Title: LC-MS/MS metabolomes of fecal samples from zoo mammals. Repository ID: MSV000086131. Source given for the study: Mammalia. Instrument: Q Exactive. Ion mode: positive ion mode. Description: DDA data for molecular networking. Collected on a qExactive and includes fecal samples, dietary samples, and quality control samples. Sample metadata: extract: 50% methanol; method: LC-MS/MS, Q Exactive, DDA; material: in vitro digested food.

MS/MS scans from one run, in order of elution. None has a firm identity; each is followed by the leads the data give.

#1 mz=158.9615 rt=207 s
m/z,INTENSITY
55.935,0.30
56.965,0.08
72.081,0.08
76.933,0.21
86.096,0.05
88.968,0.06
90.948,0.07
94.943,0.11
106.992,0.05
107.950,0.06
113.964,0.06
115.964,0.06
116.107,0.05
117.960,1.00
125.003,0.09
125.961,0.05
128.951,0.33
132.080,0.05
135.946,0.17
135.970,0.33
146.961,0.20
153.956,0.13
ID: Reads as inorganic or metal-containing ion. Estimated probability 0.80.

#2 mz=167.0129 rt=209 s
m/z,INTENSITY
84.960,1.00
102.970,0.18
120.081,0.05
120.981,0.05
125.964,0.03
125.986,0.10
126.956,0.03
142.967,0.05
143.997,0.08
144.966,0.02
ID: Reads as inorganic or metal-containing ion. Estimated probability 0.80.

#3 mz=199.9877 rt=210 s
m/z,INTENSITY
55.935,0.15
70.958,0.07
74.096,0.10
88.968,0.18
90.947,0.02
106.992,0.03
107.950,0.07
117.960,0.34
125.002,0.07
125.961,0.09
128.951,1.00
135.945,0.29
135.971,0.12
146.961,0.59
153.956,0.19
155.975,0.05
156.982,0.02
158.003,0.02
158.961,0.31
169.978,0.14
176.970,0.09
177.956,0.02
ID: Reads as inorganic or metal-containing ion. Estimated probability 0.80.

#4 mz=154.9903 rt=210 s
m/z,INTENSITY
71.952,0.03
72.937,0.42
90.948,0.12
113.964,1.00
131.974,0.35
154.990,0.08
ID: Reads as inorganic or metal-containing ion. Estimated probability 0.80.

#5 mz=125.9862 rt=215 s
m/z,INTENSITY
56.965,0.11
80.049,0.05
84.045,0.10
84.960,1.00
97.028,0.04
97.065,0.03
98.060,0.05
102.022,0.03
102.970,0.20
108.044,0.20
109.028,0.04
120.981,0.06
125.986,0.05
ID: Probably not a sample metabolite as such: calcium adduct ion, CaC3H4NO2+. Estimated probability 0.65.

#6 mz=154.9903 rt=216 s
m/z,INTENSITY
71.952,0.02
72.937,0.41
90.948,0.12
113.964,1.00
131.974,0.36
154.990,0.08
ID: Reads as inorganic or metal-containing ion. Estimated probability 0.80.

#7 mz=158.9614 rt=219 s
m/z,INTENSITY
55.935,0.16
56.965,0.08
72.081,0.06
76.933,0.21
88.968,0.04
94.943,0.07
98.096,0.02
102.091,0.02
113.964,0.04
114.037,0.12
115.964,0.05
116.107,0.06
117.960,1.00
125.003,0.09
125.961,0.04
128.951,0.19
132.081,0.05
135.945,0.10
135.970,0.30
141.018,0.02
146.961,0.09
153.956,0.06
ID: Reads as inorganic or metal-containing ion. Estimated probability 0.80.

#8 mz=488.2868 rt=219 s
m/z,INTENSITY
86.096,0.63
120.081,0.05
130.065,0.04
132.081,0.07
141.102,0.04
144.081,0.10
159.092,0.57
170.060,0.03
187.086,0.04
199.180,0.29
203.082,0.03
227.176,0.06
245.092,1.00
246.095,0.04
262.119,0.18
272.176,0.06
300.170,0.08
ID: C25H38N5O5+; most likely C25H37N5O5 as [M+H]+. No structure assigned. Likely class: Polypeptides. Estimated probability 0.84.
Peak formulas, by exact mass: 86.096 C5H12N+ | 120.081 C8H10N+ | 130.065 C9H8N+ | 132.081 C9H10N+ | 144.081 C10H10N+ | 159.092 C10H11N2+ | 187.086 C11H11N2O+ | 199.180 C11H23N2O+ | 227.176 C12H23N2O2+ | 245.092 C13H13N2O3+ | 262.119 C13H16N3O3+ | 272.176 C16H22N3O+ | 300.170 C17H22N3O2+ (C8H16N2O3 lost)
Candidates for C25H37N5O5 [M+H]+, with the chance of each: CCCCC(NC(=O)C(N)CC(C)C)C(=O)NC(Cc1c[nH]c2ccccc12)C(=O)NCC(=O)O: 5% | CCC(C)C(N)C(=O)NC(C(=O)NC(Cc1c[nH]c2ccccc12)C(=O)NCC(=O)O)C(C)CC (in silico): 3% | CCC(C)C(NC(=O)C(N)CC(C)C)C(=O)NC(Cc1c[nH]c2ccccc12)C(=O)NCC(=O)O (in silico): 3% | CCC(C)C(N)C(=O)NC(CC(C)C)C(=O)NC(Cc1c[nH]c2ccccc12)C(=O)NCC(=O)O (in silico): 3% | something else: 86%

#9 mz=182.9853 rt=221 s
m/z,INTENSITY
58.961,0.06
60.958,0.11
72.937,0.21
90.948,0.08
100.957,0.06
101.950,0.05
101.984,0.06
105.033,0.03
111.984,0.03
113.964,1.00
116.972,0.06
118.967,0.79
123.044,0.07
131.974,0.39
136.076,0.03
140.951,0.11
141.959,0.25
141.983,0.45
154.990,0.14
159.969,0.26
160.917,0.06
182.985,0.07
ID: Reads as inorganic or metal-containing ion. Estimated probability 0.80.

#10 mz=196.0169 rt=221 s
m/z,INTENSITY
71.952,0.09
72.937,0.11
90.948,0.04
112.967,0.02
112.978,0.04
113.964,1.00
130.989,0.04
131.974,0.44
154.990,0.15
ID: Reads as inorganic or metal-containing ion. Estimated probability 0.80.

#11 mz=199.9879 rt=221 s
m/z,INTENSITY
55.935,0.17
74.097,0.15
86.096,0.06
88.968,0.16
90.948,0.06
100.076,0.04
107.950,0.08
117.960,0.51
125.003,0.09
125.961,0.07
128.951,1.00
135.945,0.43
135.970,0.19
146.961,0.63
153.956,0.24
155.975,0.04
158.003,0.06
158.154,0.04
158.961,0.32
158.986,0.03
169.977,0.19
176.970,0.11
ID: Reads as inorganic or metal-containing ion. Estimated probability 0.80.

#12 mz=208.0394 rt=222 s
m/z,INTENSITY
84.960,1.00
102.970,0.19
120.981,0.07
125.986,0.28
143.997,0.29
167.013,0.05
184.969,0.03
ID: Probably not a sample metabolite as such: calcium adduct ion, CaC7H10N3O2+. Estimated probability 0.80.

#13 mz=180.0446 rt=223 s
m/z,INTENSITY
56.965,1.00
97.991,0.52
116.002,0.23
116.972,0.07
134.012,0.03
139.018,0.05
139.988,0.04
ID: Probably not a sample metabolite as such: calcium adduct ion, CaC6H10N3O+. Estimated probability 0.94.

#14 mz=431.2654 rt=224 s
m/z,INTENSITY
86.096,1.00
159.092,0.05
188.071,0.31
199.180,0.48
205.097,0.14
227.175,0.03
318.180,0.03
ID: C23H35N4O4+; most likely C23H34N4O4 as [M+H]+. No structure assigned. Likely class: Polypeptides. Estimated probability 1.00.
Peak formulas, by exact mass: 86.096 C5H12N+ | 159.092 C10H11N2+ | 188.071 C11H10NO2+ | 199.180 C11H23N2O+ | 205.097 C11H13N2O2+
Candidates for C23H34N4O4 [M+H]+, with the chance of each: CC(C)CC(N)C(=O)NC(CC(C)C)C(=O)NC(Cc1c[nH]c2ccccc12)C(=O)O: 17% | CCC(C)C(N)C(=O)NC(CC(C)C)C(=O)NC(Cc1c[nH]c2ccccc12)C(=O)O: 12% | CCC(C)C(NC(=O)C(N)CC(C)C)C(=O)NC(Cc1c[nH]c2ccccc12)C(=O)O: 10% | CCC(C)C(N)C(=O)NC(C(=O)NC(Cc1c[nH]c2ccccc12)C(=O)O)C(C)CC: 8% | something else: 53%

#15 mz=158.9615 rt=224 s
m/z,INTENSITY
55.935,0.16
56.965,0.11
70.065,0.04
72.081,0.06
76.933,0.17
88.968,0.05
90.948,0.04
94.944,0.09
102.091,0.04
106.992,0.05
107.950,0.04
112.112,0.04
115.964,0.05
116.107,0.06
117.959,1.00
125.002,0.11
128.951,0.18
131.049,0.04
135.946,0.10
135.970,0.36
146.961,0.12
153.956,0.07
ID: Reads as inorganic or metal-containing ion. Estimated probability 0.80.

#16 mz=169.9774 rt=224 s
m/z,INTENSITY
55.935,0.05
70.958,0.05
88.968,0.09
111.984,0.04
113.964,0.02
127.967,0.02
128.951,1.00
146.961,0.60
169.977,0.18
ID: Reads as inorganic or metal-containing ion. Estimated probability 0.80.

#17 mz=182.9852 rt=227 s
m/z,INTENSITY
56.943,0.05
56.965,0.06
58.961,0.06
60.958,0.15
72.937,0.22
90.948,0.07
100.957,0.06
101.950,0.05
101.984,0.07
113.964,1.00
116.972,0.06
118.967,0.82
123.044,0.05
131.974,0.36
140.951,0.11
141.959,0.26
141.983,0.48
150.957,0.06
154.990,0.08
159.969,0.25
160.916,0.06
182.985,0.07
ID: Reads as inorganic or metal-containing ion. Estimated probability 0.80.

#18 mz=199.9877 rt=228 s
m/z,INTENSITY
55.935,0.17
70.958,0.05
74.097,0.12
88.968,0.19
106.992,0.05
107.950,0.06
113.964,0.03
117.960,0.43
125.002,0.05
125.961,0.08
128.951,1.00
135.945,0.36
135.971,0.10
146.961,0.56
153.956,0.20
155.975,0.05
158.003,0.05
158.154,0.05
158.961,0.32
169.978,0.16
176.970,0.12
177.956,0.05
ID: Reads as inorganic or metal-containing ion. Estimated probability 0.80.

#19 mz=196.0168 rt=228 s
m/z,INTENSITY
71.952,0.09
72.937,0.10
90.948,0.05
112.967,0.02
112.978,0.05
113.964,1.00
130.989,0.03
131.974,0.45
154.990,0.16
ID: Reads as inorganic or metal-containing ion. Estimated probability 0.80.

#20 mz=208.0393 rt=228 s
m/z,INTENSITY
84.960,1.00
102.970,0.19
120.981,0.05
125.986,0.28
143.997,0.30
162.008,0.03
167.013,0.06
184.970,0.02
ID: Probably not a sample metabolite as such: calcium adduct ion, CaC7H10N3O2+. Estimated probability 0.80.

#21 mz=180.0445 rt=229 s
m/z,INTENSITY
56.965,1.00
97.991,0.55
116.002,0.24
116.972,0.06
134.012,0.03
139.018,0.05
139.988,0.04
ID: Probably not a sample metabolite as such: calcium adduct ion, CaC6H10N3O+. Estimated probability 0.94.

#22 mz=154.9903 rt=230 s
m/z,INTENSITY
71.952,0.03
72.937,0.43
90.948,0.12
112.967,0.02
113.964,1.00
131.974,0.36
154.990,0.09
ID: Reads as inorganic or metal-containing ion. Estimated probability 0.80.
